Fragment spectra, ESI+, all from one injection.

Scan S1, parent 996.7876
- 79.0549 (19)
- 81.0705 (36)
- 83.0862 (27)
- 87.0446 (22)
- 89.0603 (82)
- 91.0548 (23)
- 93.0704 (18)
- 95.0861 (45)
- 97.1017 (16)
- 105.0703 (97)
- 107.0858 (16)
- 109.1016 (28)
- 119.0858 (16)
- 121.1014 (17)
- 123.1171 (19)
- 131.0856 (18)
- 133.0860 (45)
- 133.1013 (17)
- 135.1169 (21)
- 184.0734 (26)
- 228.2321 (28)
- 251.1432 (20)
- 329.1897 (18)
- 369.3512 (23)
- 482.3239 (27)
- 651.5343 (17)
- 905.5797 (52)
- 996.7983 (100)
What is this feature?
Small ions: 109.1016 C8H13+, 107.0858 C8H11+, 105.0703 C8H9+, 97.1017 C7H13+, 95.0861 C7H11+, 93.0704 C7H9+, 91.0548 C7H7+, 89.0603 C4H9O2+, 87.0446 C4H7O2+, 83.0862 C6H11+, 81.0705 C6H9+, 79.0549 C6H7+. Possible markers: 91.0548 (benzyl or tropylium), 89.0603 (polyethylene glycol unit). Formula: undetermined. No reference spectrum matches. CE 25.

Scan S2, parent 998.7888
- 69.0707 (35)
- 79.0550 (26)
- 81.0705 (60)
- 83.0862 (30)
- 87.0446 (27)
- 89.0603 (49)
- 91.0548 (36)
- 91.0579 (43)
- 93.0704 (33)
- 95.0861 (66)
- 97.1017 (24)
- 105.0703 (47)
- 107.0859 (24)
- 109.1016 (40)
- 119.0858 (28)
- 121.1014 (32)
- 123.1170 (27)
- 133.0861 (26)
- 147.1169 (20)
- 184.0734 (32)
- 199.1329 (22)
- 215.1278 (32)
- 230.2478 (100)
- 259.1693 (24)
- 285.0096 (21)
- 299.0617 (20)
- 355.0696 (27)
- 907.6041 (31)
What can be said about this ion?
Small ions: 109.1016 C8H13+, 107.0859 C8H11+, 105.0703 C8H9+, 97.1017 C7H13+, 95.0861 C7H11+, 93.0704 C7H9+, 91.0548 C7H7+, 89.0603 C4H9O2+, 87.0446 C4H7O2+, 83.0862 C6H11+, 81.0705 C6H9+, 79.0550 C6H7+, 69.0707 C5H9+. Possible markers: 91.0548 (benzyl or tropylium), 89.0603 (polyethylene glycol unit). Formula: undetermined. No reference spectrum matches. CE 25.

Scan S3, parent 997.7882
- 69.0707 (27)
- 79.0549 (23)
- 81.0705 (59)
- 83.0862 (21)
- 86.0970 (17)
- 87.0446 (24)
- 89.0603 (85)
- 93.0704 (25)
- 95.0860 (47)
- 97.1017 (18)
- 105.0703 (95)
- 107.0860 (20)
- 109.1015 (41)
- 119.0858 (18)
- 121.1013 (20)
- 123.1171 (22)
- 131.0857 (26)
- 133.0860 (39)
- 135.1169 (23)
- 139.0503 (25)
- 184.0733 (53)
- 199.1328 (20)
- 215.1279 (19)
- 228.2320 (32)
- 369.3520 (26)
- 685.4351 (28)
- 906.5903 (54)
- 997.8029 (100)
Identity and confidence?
Small ions: 109.1015 C8H13+, 107.0860 C8H11+, 105.0703 C8H9+, 97.1017 C7H13+, 95.0860 C7H11+, 93.0704 C7H9+, 89.0603 C4H9O2+, 87.0446 C4H7O2+, 86.0970 C5H12N+, 83.0862 C6H11+, 81.0705 C6H9+, 79.0549 C6H7+, 69.0707 C5H9+. Possible markers: 89.0603 (polyethylene glycol unit). Formula: undetermined. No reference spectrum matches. CE 25.

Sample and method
Organism: Mus musculus
Mass spectrometer: Thermo Q Exactive Plus Orbitrap
Material: liver
Treatment: 500 nm polystyrene microplastic
Time: 12 weeks
Dose: 100 mg/kg body weight weekly
Run details: condition: 500 nm; sample source: Liver
Project: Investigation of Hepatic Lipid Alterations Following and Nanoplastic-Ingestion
